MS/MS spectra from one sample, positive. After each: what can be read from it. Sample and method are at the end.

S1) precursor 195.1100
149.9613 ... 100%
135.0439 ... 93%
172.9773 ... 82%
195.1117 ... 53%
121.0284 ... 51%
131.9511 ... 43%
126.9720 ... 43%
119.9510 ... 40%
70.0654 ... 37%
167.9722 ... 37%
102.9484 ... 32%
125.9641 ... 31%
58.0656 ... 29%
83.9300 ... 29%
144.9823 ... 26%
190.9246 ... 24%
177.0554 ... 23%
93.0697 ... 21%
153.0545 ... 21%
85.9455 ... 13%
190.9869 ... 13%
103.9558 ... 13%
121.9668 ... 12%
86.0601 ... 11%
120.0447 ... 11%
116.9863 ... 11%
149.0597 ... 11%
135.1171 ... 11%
By mass alone: 86.0601 C4H8NO+, 70.0654 C4H8N+, 58.0656 C3H8N+. No formula scored well. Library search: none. It comes off at 7 s.

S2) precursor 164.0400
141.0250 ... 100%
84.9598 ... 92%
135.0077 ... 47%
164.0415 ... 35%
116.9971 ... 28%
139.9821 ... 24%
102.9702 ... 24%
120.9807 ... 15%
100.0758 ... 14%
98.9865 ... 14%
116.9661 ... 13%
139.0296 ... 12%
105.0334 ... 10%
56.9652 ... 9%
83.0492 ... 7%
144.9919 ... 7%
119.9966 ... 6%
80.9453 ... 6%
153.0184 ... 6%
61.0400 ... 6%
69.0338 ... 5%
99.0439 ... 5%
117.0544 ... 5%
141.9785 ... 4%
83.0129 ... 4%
No formula scored well. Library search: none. It comes off at 10 s.

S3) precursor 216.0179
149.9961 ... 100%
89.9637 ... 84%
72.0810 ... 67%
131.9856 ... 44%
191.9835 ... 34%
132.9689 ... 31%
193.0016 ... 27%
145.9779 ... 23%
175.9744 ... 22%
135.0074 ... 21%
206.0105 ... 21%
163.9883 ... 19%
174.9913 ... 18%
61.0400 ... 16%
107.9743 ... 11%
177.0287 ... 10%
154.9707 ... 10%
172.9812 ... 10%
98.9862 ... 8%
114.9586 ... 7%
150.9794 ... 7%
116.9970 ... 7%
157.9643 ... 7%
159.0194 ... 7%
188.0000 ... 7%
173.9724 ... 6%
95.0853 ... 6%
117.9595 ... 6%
No formula scored well. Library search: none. It comes off at 11 s.

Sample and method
Instrument: Q Exactive
Study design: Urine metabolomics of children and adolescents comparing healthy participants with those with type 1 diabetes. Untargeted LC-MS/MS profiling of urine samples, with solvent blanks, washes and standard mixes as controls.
Method: C18 RP-UHPLC positive mode, Q Exactive
Run type: blank
Project: SEED Grants - - Urine
Keywords: GNPS, Urine, SEED Grants, Metabolomics
